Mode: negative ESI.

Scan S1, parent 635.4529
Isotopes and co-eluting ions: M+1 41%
179.0560 (100%) [C6H11O6-],
119.0357 (77%) [C4H7O4-],
113.0247 (57%) [C5H5O3-],
161.0452 (38%) [C6H9O5-],
575.4335 (34%) [C35H59O6- loss of C2H4O2],
143.0351 (28%) [C6H7O4-],
635.4547 (21%) [C37H63O8- (precursor)],
576.4395 (17%) [C35H60O6-•],
149.0428 (14%),
101.0250 (12%) [C4H5O3-]
ID: Likely Daucosterol, CCC(CCC(C)C1CCC2C3CC=C4CC(OC5OC(CO)C(O)C(O)C5O)CCC4(C)C3CCC12C)C(C)C or a close isomer (C35H60O6, [M+CH3COO]-). Confidence 0.70. Eluted at 655 s.
Possible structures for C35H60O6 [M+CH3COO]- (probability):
- Daucosterol, CCC(CCC(C)C1CCC2C3CC=C4CC(OC5OC(CO)C(O)C(O)C5O)CCC4(C)C3CCC12C)C(C)C (0.38)
- CCC(CCC(C)C1CCC2C3CC=C4CC(OC5OC(CO)C(O)C(O)C5O)CCC4(C)C3CC(C)C12)C(C)C (0.04)
- CCC(CCC(C)C1CCC2(C)C3CC=C4CC(OC5OC(CO)C(O)C(O)C5O)CCC4C3CCC12C)C(C)C (0.03)
- none of these (0.55)

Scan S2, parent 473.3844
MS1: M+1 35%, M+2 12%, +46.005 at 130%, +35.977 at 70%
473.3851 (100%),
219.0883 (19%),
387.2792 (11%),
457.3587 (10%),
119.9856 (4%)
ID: Tentative composition C27H53O6-. This ion alone may not settle the call. Eluted at 657 s.

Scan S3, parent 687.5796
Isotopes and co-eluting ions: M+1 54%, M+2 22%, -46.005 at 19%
641.5728 (100%) [C39H77O6- loss of CH2O2],
642.5787 (29%),
643.5717 (15%),
126.9039 (14%)
ID: Tentative composition C40H79O8-. This scan alone may not settle the call. Confidence 0.74. Eluted at 659 s.

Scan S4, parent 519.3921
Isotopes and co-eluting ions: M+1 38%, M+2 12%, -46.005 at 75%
473.3857 (100%) [C27H53O6- loss of CH2O2],
474.3888 (34%),
329.2929 (6%),
475.3833 (6%),
460.3322 (5%)
ID: Tentative composition C28H55O8-. This scan alone may not settle the call. Confidence 0.80. Eluted at 660 s.

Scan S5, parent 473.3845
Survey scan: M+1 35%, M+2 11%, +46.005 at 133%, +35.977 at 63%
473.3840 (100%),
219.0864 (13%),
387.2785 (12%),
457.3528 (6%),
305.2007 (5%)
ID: Tentative composition C27H53O6-. This ion alone may not settle the call. Eluted at 661 s.

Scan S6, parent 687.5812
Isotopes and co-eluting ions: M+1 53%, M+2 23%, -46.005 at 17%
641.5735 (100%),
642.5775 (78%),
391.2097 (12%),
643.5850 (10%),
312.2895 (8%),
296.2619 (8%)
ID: Reads as inorganic or metal-containing ion. Confidence 0.80. Eluted at 661 s.

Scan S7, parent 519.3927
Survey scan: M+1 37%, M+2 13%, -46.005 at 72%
473.3864 (100%) [C27H53O6- loss of CH2O2],
474.3874 (24%),
475.3850 (9%)
ID: Tentative composition C28H55O8-. Confidence 0.72. Eluted at 662 s.

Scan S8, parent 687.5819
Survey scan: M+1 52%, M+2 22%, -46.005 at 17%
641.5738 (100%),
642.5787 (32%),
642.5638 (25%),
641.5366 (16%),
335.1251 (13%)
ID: Reads as inorganic or metal-containing ion. Confidence 0.80. Eluted at 663 s.

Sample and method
Organism or sample type: Asparagopsis taxiformis
MS platform: Bruker timsTOF
Material: gametophyte thalli
Time: Winter
Sampling year: 2021
Sample metadata: month: 12; chromatography: Reversed phase; Phenomenex Kinetex C18 (50 x 2.1mm,1.7um)
Project: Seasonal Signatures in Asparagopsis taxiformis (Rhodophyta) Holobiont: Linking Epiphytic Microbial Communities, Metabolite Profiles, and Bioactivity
